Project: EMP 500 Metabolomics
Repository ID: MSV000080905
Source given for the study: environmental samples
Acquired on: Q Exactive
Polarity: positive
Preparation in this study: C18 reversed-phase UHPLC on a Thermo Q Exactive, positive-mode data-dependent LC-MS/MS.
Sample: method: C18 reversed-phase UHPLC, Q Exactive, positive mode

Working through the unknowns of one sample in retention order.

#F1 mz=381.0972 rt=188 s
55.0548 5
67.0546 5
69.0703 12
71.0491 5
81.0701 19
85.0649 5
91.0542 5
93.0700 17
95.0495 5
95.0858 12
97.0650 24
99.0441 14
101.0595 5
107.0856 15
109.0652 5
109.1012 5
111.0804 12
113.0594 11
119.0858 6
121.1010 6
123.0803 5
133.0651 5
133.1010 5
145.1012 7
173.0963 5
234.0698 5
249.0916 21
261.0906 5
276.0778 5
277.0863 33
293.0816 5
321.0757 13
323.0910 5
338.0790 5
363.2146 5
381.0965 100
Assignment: Losses from the precursor: C2H4O2 to 321.0757. Candidate ion formulas, none certain: C21H17O7+ (score 0.81, explains 93%). If C21H17O7+: fragments: 323.0910 C19H15O5+, 321.0757 C19H13O5+, 293.0816 C18H13O4+, 277.0863 C18H13O3+, 261.0906 C18H13O2+, 249.0916 C17H13O2+, 133.0651 C9H9O+, 119.0858 C9H11+, 113.0594 C6H9O2+, 109.0652 C7H9O+, 101.0595 C5H9O2+, 99.0441 C5H7O2+, 97.0650 C6H9O+, 95.0495 C6H7O+, 93.0700 C7H9+, 91.0542 C7H7+, 85.0649 C5H9O+, 81.0701 C6H9+, 71.0491 C4H7O+, 69.0703 C5H9+, 67.0546 C5H7+, 55.0548 C4H7+. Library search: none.

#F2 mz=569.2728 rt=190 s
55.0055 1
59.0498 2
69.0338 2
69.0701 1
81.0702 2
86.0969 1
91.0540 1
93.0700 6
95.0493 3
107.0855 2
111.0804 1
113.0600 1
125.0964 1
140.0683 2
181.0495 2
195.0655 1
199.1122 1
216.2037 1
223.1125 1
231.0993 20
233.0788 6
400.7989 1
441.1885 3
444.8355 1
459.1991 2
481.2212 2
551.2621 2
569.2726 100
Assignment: Losses from the precursor: H2O to 551.2621. Candidate ion formulas, none certain: C25H46O12P+ (score 0.68, explains 85%); C30H42NaO9+ (score 0.16, explains 85%). The first would be C25H45O12P as [M+H]+. If C25H46O12P+: fragment formulas: 551.2621 C25H44O11P+, 481.2212 C21H38O10P+, 459.1991 C18H36O11P+, 441.1885 C18H34O10P+, 233.0788 C6H18O7P+, 231.0993 C7H20O6P+, 223.1125 C16H15O+, 199.1122 C14H15O+, 195.0655 C10H11O4+, 181.0495 C9H9O4+, 125.0964 C8H13O+, 113.0600 C6H9O2+, 111.0804 C7H11O+, 107.0855 C8H11+, 95.0493 C6H7O+, 93.0700 C7H9+, 91.0540 C7H7+, 81.0702 C6H9+, 69.0701 C5H9+, 69.0338 C4H5O+, 59.0498 C3H7O+. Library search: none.

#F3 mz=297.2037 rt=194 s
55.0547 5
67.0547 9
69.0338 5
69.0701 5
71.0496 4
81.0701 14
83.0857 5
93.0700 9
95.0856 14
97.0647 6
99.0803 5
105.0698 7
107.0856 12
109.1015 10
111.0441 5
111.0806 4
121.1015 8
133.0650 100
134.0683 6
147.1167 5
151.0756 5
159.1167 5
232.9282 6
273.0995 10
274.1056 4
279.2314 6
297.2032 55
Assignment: Small ions: 95.0856 C7H11+, 93.0700 C7H9+, 83.0857 C6H11+, 81.0701 C6H9+, 69.0701 C5H9+, 67.0547 C5H7+, 55.0547 C4H7+. Formula: undetermined. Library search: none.

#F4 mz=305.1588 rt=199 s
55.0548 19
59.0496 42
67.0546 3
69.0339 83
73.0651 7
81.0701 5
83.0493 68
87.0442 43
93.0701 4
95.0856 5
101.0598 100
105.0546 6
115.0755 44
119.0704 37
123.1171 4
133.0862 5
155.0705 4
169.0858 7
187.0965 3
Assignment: C14H25O7+; most likely C14H24O7 as [M+H]+. No structure assigned.
Peak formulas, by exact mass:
- 55.0548 C4H7+
- 59.0496 C3H7O+
- 69.0339 C4H5O+
- 73.0651 C4H9O+
- 81.0701 C6H9+
- 83.0493 C5H7O+
- 87.0442 C4H7O2+
- 95.0856 C7H11+
- 101.0598 C5H9O2+
- 105.0546 C4H9O3+
- 115.0755 C6H11O2+
- 119.0704 C5H11O3+
- 123.1171 C9H15+
- 133.0862 C6H13O3+
- 155.0705 C8H11O3+
- 169.0858 C9H13O3+

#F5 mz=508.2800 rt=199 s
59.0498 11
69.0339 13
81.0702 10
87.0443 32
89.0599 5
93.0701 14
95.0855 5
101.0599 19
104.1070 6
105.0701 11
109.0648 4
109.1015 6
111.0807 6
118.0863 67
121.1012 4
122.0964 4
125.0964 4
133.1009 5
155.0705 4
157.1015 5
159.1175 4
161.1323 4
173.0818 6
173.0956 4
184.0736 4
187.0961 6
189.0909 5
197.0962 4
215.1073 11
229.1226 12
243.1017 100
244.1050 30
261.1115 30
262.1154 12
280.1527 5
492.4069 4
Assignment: Small ions: 133.1009 C10H13+, 118.0863 C5H12NO2+, 111.0807 C7H11O+, 109.1015 C8H13+, 105.0701 C8H9+, 104.1070 C5H14NO+, 101.0599 C5H9O2+, 93.0701 C7H9+, 89.0599 C4H9O2+, 87.0443 C4H7O2+, 81.0702 C6H9+, 69.0339 C4H5O+, 59.0498 C3H7O+. Candidate ion formulas, none certain: C29H38N3O5+ (score 0.16, explains 96%). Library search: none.

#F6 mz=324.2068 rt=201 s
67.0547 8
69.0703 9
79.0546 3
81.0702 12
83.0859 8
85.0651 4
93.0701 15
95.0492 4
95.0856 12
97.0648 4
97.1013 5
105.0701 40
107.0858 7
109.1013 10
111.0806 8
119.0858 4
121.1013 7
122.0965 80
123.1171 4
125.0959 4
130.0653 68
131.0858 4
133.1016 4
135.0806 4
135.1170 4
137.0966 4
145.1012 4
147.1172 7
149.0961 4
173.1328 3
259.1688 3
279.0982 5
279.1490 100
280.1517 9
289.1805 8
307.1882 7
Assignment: Ion formula probably C20H26N3O+.
Peak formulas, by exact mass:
- 67.0547 C5H7+
- 69.0703 C5H9+
- 81.0702 C6H9+
- 83.0859 C6H11+
- 93.0701 C7H9+
- 95.0856 C7H11+
- 97.1013 C7H13+
- 105.0701 C8H9+
- 107.0858 C8H11+
- 109.1013 C8H13+
- 111.0806 C7H11O+
- 119.0858 C9H11+
- 121.1013 C9H13+
- 122.0965 C8H12N+
- 130.0653 C9H8N+
- 131.0858 C10H11+
- 133.1016 C10H13+
- 147.1172 C11H15+
- 149.0961 C10H13O+
- 279.1490 C18H19N2O+ (C2H7N lost)

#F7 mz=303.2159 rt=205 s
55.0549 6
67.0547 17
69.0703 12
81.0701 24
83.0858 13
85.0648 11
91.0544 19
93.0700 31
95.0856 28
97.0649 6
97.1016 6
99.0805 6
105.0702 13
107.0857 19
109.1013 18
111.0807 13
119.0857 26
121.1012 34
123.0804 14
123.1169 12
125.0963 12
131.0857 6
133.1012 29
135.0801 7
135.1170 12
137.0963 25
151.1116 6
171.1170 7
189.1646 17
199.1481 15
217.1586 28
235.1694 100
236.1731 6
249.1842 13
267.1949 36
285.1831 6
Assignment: Ion formula probably C16H31O5+.
Peak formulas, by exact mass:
- 55.0549 C4H7+
- 67.0547 C5H7+
- 69.0703 C5H9+
- 81.0701 C6H9+
- 83.0858 C6H11+
- 85.0648 C5H9O+
- 91.0544 C7H7+
- 93.0700 C7H9+
- 95.0856 C7H11+
- 97.0649 C6H9O+
- 97.1016 C7H13+
- 99.0805 C6H11O+
- 105.0702 C8H9+
- 107.0857 C8H11+
- 109.1013 C8H13+
- 111.0807 C7H11O+
- 119.0857 C9H11+
- 121.1012 C9H13+
- 123.0804 C8H11O+
- 123.1169 C9H15+
- 125.0963 C8H13O+
- 131.0857 C10H11+
- 133.1012 C10H13+
- 135.0801 C9H11O+
- 135.1170 C10H15+
- 137.0963 C9H13O+
- 151.1116 C10H15O+
- 171.1170 C13H15+
- 189.1646 C14H21+
- 199.1481 C15H19+
- 217.1586 C15H21O+ (CH10O4 lost)
- 235.1694 C15H23O2+ (CH8O3 lost)
- 249.1842 C16H25O2+ (3 H2O lost)
- 267.1949 C16H27O3+ (2 H2O lost)

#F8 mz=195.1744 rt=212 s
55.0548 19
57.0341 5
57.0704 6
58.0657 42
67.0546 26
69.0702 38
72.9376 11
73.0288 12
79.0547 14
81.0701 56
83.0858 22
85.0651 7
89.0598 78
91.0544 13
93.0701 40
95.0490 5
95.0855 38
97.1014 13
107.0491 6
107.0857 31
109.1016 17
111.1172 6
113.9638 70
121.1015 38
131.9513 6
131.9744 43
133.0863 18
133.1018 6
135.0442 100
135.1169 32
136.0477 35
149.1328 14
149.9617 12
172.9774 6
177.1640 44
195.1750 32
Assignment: Composition C13H23O+; not identified further.
Peak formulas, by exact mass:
- 55.0548 C4H7+
- 57.0341 C3H5O+
- 57.0704 C4H9+
- 67.0546 C5H7+
- 69.0702 C5H9+
- 79.0547 C6H7+
- 81.0701 C6H9+
- 83.0858 C6H11+
- 85.0651 C5H9O+
- 91.0544 C7H7+
- 93.0701 C7H9+
- 95.0490 C6H7O+
- 95.0855 C7H11+
- 97.1014 C7H13+ (C6H10O lost)
- 107.0857 C8H11+ (C5H12O lost)
- 109.1016 C8H13+ (C5H10O lost)
- 111.1172 C8H15+ (C5H8O lost)
- 121.1015 C9H13+ (C4H10O lost)
- 133.1018 C10H13+ (C3H10O lost)
- 135.1169 C10H15+ (C3H8O lost)
- 149.1328 C11H17+ (C2H6O lost)
- 177.1640 C13H21+ (H2O lost)
- 195.1750 precursor
